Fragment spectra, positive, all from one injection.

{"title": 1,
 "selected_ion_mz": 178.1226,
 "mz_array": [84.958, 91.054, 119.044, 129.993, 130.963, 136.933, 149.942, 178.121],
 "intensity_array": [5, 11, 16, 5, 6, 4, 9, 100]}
Ion formula C11H16NO+; adduct and structure open. RT = 2.0 min

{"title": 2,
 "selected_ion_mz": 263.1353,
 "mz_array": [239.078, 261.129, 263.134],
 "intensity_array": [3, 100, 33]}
Best ion formula, uncertain: C12H20N2NaO3+. Another ion of the same compound would help confirm this. RT = 1.8 min

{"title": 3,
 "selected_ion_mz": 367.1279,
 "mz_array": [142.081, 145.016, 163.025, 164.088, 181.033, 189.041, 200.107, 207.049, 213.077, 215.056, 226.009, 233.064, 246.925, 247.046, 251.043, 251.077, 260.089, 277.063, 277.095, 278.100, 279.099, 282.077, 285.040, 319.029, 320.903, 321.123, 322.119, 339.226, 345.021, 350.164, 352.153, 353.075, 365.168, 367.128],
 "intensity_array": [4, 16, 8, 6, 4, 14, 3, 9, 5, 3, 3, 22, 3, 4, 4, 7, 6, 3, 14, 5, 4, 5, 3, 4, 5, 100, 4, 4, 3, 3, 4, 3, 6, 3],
 "annotation": ["", "", "", "", "", "C10H7NO3+•", "", "", "", "", "", "", "", "", "", "", "C14H14NO4+", "", "C17H13N2O2+ loss of C3H6O3", "", "", "", "", "", "", "C19H17N2O3+ loss of CH2O2", "", "", "", "", "", "", "", "C20H19N2O5+ (precursor)"]}
C20H19N2O5+; most likely C20H18N2O5 as [M+H]+. No structure assigned. This scan alone may not settle the call. RT = 2.2 min

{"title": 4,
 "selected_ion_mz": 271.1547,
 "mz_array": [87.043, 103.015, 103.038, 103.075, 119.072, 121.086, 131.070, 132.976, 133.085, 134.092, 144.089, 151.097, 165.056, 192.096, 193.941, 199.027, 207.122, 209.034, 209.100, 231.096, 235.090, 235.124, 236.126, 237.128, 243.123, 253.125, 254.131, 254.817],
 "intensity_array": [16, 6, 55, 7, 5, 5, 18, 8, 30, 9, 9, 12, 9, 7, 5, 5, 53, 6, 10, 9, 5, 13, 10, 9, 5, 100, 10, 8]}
Low-mass fragments fit 131.070 C6H11O3+, 103.038 C4H7O3+, 87.043 C4H7O2+. No confident formula. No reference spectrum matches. RT = 1.9 min

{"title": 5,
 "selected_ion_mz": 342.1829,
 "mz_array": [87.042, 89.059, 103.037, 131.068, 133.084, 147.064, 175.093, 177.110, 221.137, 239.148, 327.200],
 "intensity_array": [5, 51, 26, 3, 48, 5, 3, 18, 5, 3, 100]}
Reads as magnesium adduct ion (MgC18H28N3S+). RT = 2.4 min

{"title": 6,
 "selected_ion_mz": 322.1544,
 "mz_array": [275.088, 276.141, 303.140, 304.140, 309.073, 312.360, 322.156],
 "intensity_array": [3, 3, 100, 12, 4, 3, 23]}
Best ion formula, uncertain: C19H20N3O2+. This scan alone may not settle the call. RT = 2.0 min

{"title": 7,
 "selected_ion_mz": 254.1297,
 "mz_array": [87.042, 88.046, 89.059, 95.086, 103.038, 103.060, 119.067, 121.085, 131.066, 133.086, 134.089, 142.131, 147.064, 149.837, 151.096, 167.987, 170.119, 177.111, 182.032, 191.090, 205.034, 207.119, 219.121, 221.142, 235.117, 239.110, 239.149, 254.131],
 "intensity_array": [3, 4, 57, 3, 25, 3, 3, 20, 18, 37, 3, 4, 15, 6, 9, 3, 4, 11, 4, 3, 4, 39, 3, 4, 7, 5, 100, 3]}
No confident formula. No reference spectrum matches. RT = 1.8 min

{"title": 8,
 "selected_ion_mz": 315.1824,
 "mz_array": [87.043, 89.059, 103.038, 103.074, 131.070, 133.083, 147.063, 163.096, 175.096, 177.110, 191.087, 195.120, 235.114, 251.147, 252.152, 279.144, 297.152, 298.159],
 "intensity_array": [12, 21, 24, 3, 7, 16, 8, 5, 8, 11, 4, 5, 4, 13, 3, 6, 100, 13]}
Reads as magnesium adduct ion (MgC15H31O3S+). RT = 2.2 min

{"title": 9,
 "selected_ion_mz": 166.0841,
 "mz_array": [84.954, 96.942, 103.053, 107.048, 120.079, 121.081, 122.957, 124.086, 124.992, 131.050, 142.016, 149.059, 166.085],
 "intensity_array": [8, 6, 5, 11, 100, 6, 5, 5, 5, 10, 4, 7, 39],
 "annotation": ["", "", "C8H7+ loss of CH5NO2", "C7H7O+ loss of C2H5NO", "C8H10N+ loss of CH2O2", "", "", "", "", "", "", "C9H9O2+ loss of NH3", "C9H12NO2+ (precursor)"]}
Ion formula C9H12NO2+; adduct and structure open. RT = 0.6 min.
Possible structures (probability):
- Cinnamic acid, O=C(O)C=Cc1ccccc1 as [M+NH4]+ (30%)
- Phenylalanine, NC(Cc1ccccc1)C(=O)O as [M+H]+ (8%)
- not listed (62%)

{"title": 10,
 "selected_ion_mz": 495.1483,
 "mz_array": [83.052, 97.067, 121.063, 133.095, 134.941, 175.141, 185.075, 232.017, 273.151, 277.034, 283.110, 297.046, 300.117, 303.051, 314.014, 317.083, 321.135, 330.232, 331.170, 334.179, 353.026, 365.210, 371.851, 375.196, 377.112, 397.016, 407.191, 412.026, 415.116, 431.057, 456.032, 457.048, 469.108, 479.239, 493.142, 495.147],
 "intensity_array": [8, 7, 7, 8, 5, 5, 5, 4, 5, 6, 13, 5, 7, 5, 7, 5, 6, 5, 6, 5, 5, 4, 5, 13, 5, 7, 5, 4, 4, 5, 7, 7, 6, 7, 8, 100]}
Best ion formula, uncertain: C19H28KN4O9+. Another ion of the same compound would help confirm this. RT = 2.3 min

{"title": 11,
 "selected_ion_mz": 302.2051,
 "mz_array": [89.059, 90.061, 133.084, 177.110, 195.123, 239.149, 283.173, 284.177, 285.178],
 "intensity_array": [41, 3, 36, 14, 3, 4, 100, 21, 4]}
Reads as magnesium adduct ion (MgC16H31O2Na+). RT = 2.2 min

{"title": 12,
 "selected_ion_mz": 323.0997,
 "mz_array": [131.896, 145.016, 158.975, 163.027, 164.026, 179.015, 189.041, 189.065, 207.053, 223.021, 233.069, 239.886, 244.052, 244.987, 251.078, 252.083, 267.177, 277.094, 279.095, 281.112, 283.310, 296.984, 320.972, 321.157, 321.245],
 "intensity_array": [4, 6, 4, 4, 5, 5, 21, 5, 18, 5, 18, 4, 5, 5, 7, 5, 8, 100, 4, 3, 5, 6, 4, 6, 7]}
Reads as metal adduct ion. RT = 1.8 min

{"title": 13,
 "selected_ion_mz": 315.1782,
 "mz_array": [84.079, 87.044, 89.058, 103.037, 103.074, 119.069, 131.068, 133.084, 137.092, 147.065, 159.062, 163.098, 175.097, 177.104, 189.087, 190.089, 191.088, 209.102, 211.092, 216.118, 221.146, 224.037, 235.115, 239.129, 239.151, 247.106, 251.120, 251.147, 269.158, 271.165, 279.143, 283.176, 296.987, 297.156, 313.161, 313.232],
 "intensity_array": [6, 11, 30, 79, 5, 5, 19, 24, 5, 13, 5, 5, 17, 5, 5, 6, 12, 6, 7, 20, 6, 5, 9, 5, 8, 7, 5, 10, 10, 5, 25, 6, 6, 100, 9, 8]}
Low-mass fragments fit 103.037 C4H7O3+, 89.058 C4H9O2+, 87.044 C4H7O2+, 84.079 C5H10N+. No confident formula. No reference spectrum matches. RT = 2.1 min

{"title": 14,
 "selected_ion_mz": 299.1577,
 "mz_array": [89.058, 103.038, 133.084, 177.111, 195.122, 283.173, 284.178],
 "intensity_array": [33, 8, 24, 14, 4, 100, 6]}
Low-mass fragments fit 103.038 C4H7O3+, 89.058 C4H9O2+. No confident formula. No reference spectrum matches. RT = 2.2 min

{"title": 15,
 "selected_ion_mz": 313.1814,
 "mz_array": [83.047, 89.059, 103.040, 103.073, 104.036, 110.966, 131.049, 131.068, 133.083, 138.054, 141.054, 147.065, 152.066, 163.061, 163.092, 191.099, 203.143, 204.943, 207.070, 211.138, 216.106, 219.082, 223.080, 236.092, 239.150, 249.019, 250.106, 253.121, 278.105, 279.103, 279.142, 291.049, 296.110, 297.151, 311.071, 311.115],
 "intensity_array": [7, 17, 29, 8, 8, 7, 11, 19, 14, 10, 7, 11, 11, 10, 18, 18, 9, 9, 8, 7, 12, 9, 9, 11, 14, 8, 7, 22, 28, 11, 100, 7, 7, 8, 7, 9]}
Low-mass fragments fit 89.059 C4H9O2+. No confident formula. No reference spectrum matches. RT = 2.1 min

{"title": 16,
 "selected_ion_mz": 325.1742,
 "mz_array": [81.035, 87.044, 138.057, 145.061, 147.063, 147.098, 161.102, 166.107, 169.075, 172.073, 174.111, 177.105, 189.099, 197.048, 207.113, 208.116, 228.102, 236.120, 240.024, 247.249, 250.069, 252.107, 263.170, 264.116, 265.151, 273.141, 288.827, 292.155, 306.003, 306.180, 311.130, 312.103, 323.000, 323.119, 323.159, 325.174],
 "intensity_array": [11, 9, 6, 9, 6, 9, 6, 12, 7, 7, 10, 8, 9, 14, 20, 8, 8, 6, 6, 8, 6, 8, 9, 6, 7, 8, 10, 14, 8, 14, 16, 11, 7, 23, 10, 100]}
Best ion formula, uncertain: C16H25N2O5+. This scan alone may not settle the call. RT = 2.2 min

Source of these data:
Source: Homo sapiens
Mass spectrometer: maXis
Study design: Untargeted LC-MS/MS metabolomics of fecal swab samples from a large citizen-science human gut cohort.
Clinical group: unhealthy (not otherwise specified)
Material: feces
Extract: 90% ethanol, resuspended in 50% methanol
Project: AmericanGut3K dataset
Keywords: Fecal
MassIVE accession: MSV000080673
